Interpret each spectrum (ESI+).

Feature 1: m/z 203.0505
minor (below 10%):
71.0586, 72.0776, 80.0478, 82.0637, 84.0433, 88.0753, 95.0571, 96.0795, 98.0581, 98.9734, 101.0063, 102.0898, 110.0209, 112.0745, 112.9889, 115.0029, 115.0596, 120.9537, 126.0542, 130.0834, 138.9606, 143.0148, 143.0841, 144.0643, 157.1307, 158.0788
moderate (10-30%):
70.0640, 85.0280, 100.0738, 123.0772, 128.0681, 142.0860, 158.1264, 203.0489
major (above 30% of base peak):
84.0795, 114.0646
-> By mass alone: 143.0841 C11H11+, 71.0586 C3H7N2+. RT 16 s.

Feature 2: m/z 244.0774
minor (below 10%):
70.0640 [C4H8N+], 84.0432, 86.0946 [C5H12N+], 95.0221, 96.0437, 100.0735 [C5H10NO+], 104.1059 [C5H14NO+], 108.0447, 110.0684, 113.0526, 124.9988, 130.0474, 130.0848 [C6H12NO2+], 132.0743, 132.0996 [C6H14NO2+], 137.0711, 140.0743, 140.1047, 142.0838 [C7H12NO2+], 152.0686 [C8H10NO2+], 156.0625, 158.0823, 166.0603, 166.0951, 170.0798, 184.0733, 186.0923, 196.1070, 197.0917, 224.1013, 242.1086, 242.1534, 244.0771 [C8H15NNaO6+ (precursor)]
moderate (10-30%):
84.0791 [C5H10N+], 114.0635
major (above 30% of base peak):
112.0482
-> Likely formula C8H15NO6 ([M+Na]+, ion C8H15NNaO6+). Another ion of the same compound would help confirm this. RT 16 s.

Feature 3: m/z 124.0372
minor (below 10%):
77.0356, 79.0379, 81.0505, 95.0504, 96.0438 [C5H6NO+], 106.0269 [C6H4NO+], 111.0280, 122.0198
major (above 30% of base peak):
78.0325 [C5H4N+], 80.0477 [C5H6N+], 124.0372 [C6H6NO2+ (precursor)]
-> [M+H]+ of C6H5NO2, probably nicotinic acid, O=C(O)c1cccnc1. RT 19 s.
Chance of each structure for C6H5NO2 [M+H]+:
  nicotinic acid, O=C(O)c1cccnc1 (0.89)
  other (0.11)

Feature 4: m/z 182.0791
minor (below 10%):
77.0372 [C6H5+ phenyl], 92.0551, 96.0479, 103.0520, 105.0425, 109.0623, 118.0629 [C8H8N+], 120.0497, 124.0455, 137.0767, 138.0519, 147.0417 [C9H7O2+]
moderate (10-30%):
107.0471 [C7H7O+ hydroxybenzyl]
major (above 30% of base peak):
91.0524 [C7H7+ benzyl/tropylium], 95.0474 [C6H7O+], 119.0470 [C8H7O+], 123.0420 [C7H7O2+], 136.0737 [C8H10NO+ tyrosine immonium]
-> [M+H]+ of C9H11NO3, probably Tyrosine, NC(Cc1ccc(O)cc1)C(=O)O. RT 20 s.
Chance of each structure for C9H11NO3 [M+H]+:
  Tyrosine, NC(Cc1ccc(O)cc1)C(=O)O (0.90)
  other (0.10)

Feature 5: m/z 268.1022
minor (below 10%):
70.0632, 84.0795 [C5H10N+], 110.0296, 110.0689 [C5H8N3+], 116.0680, 119.0346, 120.0780, 122.0688, 130.0832, 135.0281 [C5H3N4O+], 138.0473, 150.0533 [C8H8NO2+], 151.0576, 153.0551, 165.0510, 208.0570, 226.0723
major (above 30% of base peak):
136.0599 [C5H6N5+ protonated adenine], 137.0435 [C5H5N4O+], 152.0540 [C5H6N5O+]
-> [M+H]+ of C10H13N5O4, probably Adenosine, Nc1ncnc2c1ncn2C1OC(CO)C(O)C1O. Likely class: Purine nucleosides. RT 23 s.
Chance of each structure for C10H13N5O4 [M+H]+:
  Adenosine, Nc1ncnc2c1ncn2C1OC(CO)C(O)C1O (0.76)
  other (0.24)

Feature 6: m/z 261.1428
minor (below 10%):
72.0807 [C4H10N+], 85.0272 [C4H5O2+], 102.0532 [C4H8NO2+], 145.0705, 148.0576 [C5H10NO4+], 154.0814, 158.0851, 186.0873
moderate (10-30%):
70.0638 [C4H8N+], 84.0417, 87.0313, 98.0959 [C6H12N+], 110.0683, 120.0777, 122.0689, 129.0996 [C6H13N2O+], 130.0486 [C5H8NO3+], 130.0836 [C6H12NO2+], 131.0551, 136.0722, 142.1203 [C8H16NO+], 147.1101 [C6H15N2O2+], 152.0703 [C8H10NO2+], 175.1147, 180.0998 [C10H14NO2+], 182.1150 [C10H16NO2+], 195.1094 [C10H15N2O2+], 204.0966, 221.1199, 228.1218, 229.0493, 246.1202, 259.0977
major (above 30% of base peak):
84.0796 [C5H10N+], 86.0949 [C5H12N+], 200.1259 [C10H18NO3+]
-> Likely formula C11H20N2O5 ([M+H]+, ion C11H21N2O5+). This scan alone may not settle the call. RT 24 s.

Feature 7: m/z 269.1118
minor (below 10%):
85.0838, 86.0952 [C5H12N+], 91.0523 [C7H7+], 112.0780, 150.0581, 163.0842 [C9H11N2O+], 166.0901, 167.0565, 179.0655 [C5H11N2O5+], 181.0630, 252.0862 [C12H14NO5+], 253.1486, 267.1331
moderate (10-30%):
70.0621, 84.0790 [C5H10N+], 119.0467 [C8H7O+], 121.0806, 123.0415 [C7H7O2+], 130.0841 [C6H12NO2+], 134.0578 [C8H8NO+], 136.0379 [C7H6NO2+], 137.0405, 137.0762, 147.0411 [C9H7O2+], 149.0697 [C8H9N2O+], 152.0539 [C4H10NO5+], 153.0378, 160.0723, 180.0627 [C9H10NO3+], 182.0792 [C9H12NO3+], 206.0799 [C11H12NO3+], 224.0909 [C11H14NO4+]
major (above 30% of base peak):
110.0691, 120.0786 [C8H10N+], 136.0739 [C8H10NO+], 165.0529 [C9H9O3+]
-> [M+H]+ of C12H16N2O5; a weak lead is Ser-Tyr, NC(CO)C(=O)NC(Cc1ccc(O)cc1)C(=O)O or something close to it. RT 26 s.
Chance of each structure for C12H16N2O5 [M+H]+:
  Ser-Tyr, NC(CO)C(=O)NC(Cc1ccc(O)cc1)C(=O)O (0.54)
  Tyrosyl-Serine, NC(Cc1ccc(O)cc1)C(=O)NC(CO)C(=O)O (0.04)
  other (0.42)

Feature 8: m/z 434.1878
minor (below 10%):
84.0419, 130.0484 [C5H8NO3+], 136.0745 [C8H10NO+], 151.0870, 159.0561 [C6H11N2OS+], 170.0956 [C12H12N+], 183.1095, 198.0736, 198.1576 [C10H20N3O+], 200.0839 [C8H14N3OS+], 202.0729, 218.0953, 235.0503 [C11H11N2O2S+], 239.1835 [C12H23N4O+], 244.0926, 252.0838 [C13H18NS2+], 266.0951, 272.1425, 301.1628, 304.1136 [C12H22N3O2S2+], 306.1289 [C12H24N3O2S2+], 374.1685, 375.1528, 417.1649
moderate (10-30%):
72.0792 [C4H10N+], 112.0386 [C5H6NO2+], 127.0838, 240.1686 [C12H22N3O2+], 257.1949 [C12H25N4O2+], 289.1664 [C12H25N4O2S+], 323.1553 [C12H27N4O2S2+], 392.1770 [C15H30N5O3S2+], 416.1769 [C17H30N5O3S2+]
major (above 30% of base peak):
169.0955 [C8H13N2O2+], 201.0668, 434.1867 [C17H32N5O4S2+ (precursor)]
-> Likely formula C17H31N5O4S2 ([M+H]+, ion C17H32N5O4S2+). This scan alone may not settle the call. RT 27 s.

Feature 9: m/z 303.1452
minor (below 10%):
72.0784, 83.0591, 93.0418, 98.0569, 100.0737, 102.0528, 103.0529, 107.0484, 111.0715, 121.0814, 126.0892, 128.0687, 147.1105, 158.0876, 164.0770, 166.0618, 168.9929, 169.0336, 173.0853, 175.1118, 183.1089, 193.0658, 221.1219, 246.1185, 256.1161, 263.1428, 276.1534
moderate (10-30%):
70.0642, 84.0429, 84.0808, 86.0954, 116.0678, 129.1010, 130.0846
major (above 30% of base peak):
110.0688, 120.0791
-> By mass alone: 147.1105 C6H15N2O2+, 116.0678 C5H10NO2+, 102.0528 C4H8NO2+, 86.0954 C5H12N+, 84.0808 C5H10N+, 70.0642 C4H8N+. Often a marker: 70.0642 (proline immonium); isomers are possible. RT 28 s.

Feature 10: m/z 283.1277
minor (below 10%):
70.0639 [C4H8N+], 74.0588 [C3H8NO+], 84.0436 [C4H6NO+], 86.0960 [C5H12N+], 110.0936, 116.0667, 119.0444 [C3H7N2O3+], 121.0821, 123.0454, 126.0524, 129.0649 [C5H9N2O2+], 130.0852 [C6H12NO2+], 137.0766, 146.0576, 147.1097 [C6H15N2O2+], 150.0753 [C5H12NO4+], 152.0648, 162.0520 [C9H8NO2+], 164.0805, 165.0512 [C9H9O3+], 169.0480, 178.0866, 179.1145, 181.0926, 203.0778 [C11H11N2O2+], 210.0785, 263.1378, 281.1486, 283.1290 [C13H19N2O5+ (precursor)]
moderate (10-30%):
84.0785 [C5H10N+], 103.0519 [C8H7+], 110.0663, 136.0695, 137.0452, 166.0693 [C5H12NO5+]
major (above 30% of base peak):
120.0786 [C8H10N+]
-> Likely formula C13H18N2O5 ([M+H]+, ion C13H19N2O5+). Likely class: Carboxylic acids and derivatives. This scan alone may not settle the call. RT 29 s.
Chance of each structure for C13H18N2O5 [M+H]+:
  Thr-Tyr, CC(O)C(N)C(=O)NC(Cc1ccc(O)cc1)C(=O)O (0.38)
  CC(OC(=O)C(N)Cc1ccc(O)cc1)C(N)C(=O)O (0.03)
  other (0.59)

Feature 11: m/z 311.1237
minor (below 10%):
70.0642 [C4H8N+], 84.0790 [C5H10N+], 91.0514, 102.0525 [C4H8NO2+], 116.0694 [C5H10NO2+], 119.0436 [C3H7N2O3+], 121.0718, 122.0575 [C7H8NO+], 130.0491 [C5H8NO3+], 130.0850 [C6H12NO2+], 147.0439 [C9H7O2+], 147.1086, 148.0836, 156.0788 [C11H10N+], 164.0698 [C9H10NO2+], 166.0835 [C9H12NO2+], 175.1179, 179.1158 [C10H15N2O+], 193.0968, 202.0830 [C12H12NO2+], 204.0961, 217.1297, 239.1002 [C11H15N2O4+], 247.1058 [C13H15N2O3+]
moderate (10-30%):
84.0425 [C4H6NO+], 110.0683, 123.0433 [C7H7O2+], 129.1005 [C6H13N2O+], 137.0762, 166.0577, 183.0825, 255.1335
major (above 30% of base peak):
120.0783 [C8H10N+ phenylalanine immonium], 136.0732 [C8H10NO+ tyrosine immonium], 165.0536 [C9H9O3+], 182.0786 [C9H12NO3+]
-> [M+H]+ of C14H18N2O6, probably Glutamyltyrosine, NC(CCC(=O)NC(Cc1ccc(O)cc1)C(=O)O)C(=O)O. Likely class: Carboxylic acids and derivatives. RT 29 s.
Chance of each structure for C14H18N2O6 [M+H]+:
  Glutamyltyrosine, NC(CCC(=O)NC(Cc1ccc(O)cc1)C(=O)O)C(=O)O (0.89)
  other (0.11)

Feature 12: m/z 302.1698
minor (below 10%):
74.0585 [C3H8NO+], 132.0905, 136.0376 [C7H6NO2+], 136.1120 [C9H14N+], 138.1250 [C9H16N+], 139.0860 [C7H11N2O+], 142.1185, 155.1120, 158.0936 [C11H12N+], 165.0720, 167.1155 [C9H15N2O+], 173.0913 [C7H13N2O3+], 190.0594, 208.0695, 209.0745, 213.1185, 216.1405, 235.0764
moderate (10-30%):
84.0803 [C5H10N+], 114.0631, 120.0790 [C8H10N+], 129.1015 [C6H13N2O+], 130.0841 [C6H12NO2+], 136.0715, 157.1367, 169.1321 [C9H17N2O+], 185.0904 [C8H13N2O3+], 187.1423 [C9H19N2O2+], 252.1038, 263.1461
major (above 30% of base peak):
70.0633 [C4H8N+], 86.0945 [C5H12N+], 110.0690 [C5H8N3+], 156.1369 [C9H18NO+], 157.0953 [C7H13N2O2+], 215.1367 [C10H19N2O3+]
-> Likely formula C13H23N3O5 ([M+H]+, ion C13H24N3O5+). RT 32 s.

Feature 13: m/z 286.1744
minor (below 10%):
95.0425, 95.0591 [C5H7N2+], 111.0740, 116.0679 [C5H10NO2+], 123.0417 [C7H7O2+], 123.0906 [C7H11N2+], 124.0732 [C7H10NO+], 125.0703 [C6H9N2O+], 126.0527 [C6H8NO2+], 126.0928, 143.1163 [C7H15N2O+], 147.1072, 156.0774, 167.0643, 167.0833, 169.1301 [C9H17N2O+], 173.1279 [C8H17N2O2+], 183.1444, 208.1016, 216.1407
moderate (10-30%):
84.0418, 84.0789 [C5H10N+], 127.0369 [C6H7O3+], 129.0999 [C6H13N2O+], 130.0829, 141.1015 [C7H13N2O+], 175.1155, 208.0594, 210.0876, 238.1532 [C12H20N3O2+], 284.1567
major (above 30% of base peak):
70.0634 [C4H8N+], 86.0946 [C5H12N+], 110.0684, 164.0794, 215.1364 [C10H19N2O3+]
-> Tentative composition C13H24N3O4+. RT 32 s.

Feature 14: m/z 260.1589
minor (below 10%):
70.0642, 72.0801, 84.0785 [C5H10N+], 85.0445, 87.0974, 101.0691 [C4H9N2O+], 102.0522, 110.0703 [C5H8N3+], 116.0682, 129.1005 [C6H13N2O+], 130.0487, 130.0829, 142.1199, 143.1179, 147.1110, 152.1066 [C9H14NO+], 169.1331, 198.1268, 199.0782, 199.1135, 201.0545, 213.0531, 217.0458, 229.0467, 230.0537, 243.1500
moderate (10-30%):
129.0637 [C5H9N2O2+], 196.1432 [C10H18N3O+]
major (above 30% of base peak):
83.0589 [C4H7N2+], 84.0427 [C4H6NO+], 86.0946 [C5H12N+], 132.1001 [C6H14NO2+], 197.1260 [C10H17N2O2+], 242.1470 [C11H20N3O3+]
-> [M+H]+ of C11H21N3O4; a weak lead is Gln-Leu, CC(C)CC(NC(=O)C(N)CCC(N)=O)C(=O)O or something close to it. RT 35 s.
Chance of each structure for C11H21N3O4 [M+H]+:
  Gln-Leu, CC(C)CC(NC(=O)C(N)CCC(N)=O)C(=O)O (0.54)
  Gln-Ile, CCC(C)C(NC(=O)C(N)CCC(N)=O)C(=O)O (0.05)
  other (0.41)

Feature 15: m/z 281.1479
minor (below 10%):
70.0649 [C4H8N+], 73.0828, 84.0796 [C5H10N+], 86.0940, 91.0522 [C7H7+], 102.0532, 105.0677 [C8H9+], 107.0472 [C7H7O+], 110.0692, 120.0797 [C8H10N+], 122.0658, 123.0769, 129.0990, 130.0621, 132.0782, 133.0628 [C9H9O+], 135.0575, 137.0768, 141.0976, 148.0760, 151.0466, 152.0668, 158.0583, 166.0546, 264.1216
moderate (10-30%):
119.0469 [C8H7O+], 123.0414 [C7H7O2+], 134.0584 [C8H8NO+], 147.0423 [C9H7O2+], 176.0690 [C10H10NO2+], 182.0784 [C9H12NO3+]
major (above 30% of base peak):
72.0796 [C4H10N+], 136.0735 [C8H10NO+], 165.0521 [C9H9O3+], 235.1425 [C13H19N2O2+], 281.1475 [C14H21N2O4+ (precursor)]
-> Likely formula C14H20N2O4 ([M+H]+, ion C14H21N2O4+). RT 36 s.
Chance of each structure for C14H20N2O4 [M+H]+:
  Val-Tyr, CC(C)C(N)C(=O)NC(Cc1ccc(O)cc1)C(=O)O (0.30)
  CCCC(N)C(=O)NC(Cc1ccc(O)cc1)C(=O)O (0.04)
  other (0.66)

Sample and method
Organism or sample type: Mus musculus
MS platform: maXis
Study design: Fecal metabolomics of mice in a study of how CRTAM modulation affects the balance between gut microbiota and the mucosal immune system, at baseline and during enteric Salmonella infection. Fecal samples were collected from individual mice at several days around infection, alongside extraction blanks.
Treatment: Salmonella infection
Extract: 50% methanol
Material: feces
Health: unhealthy (Salmonella infected)
Method: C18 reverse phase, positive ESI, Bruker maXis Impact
Time: day 11
Sex: female
Data set: SEED - Mouse Fecal Samples
Tags: mouse, fecal, CMI, SEED
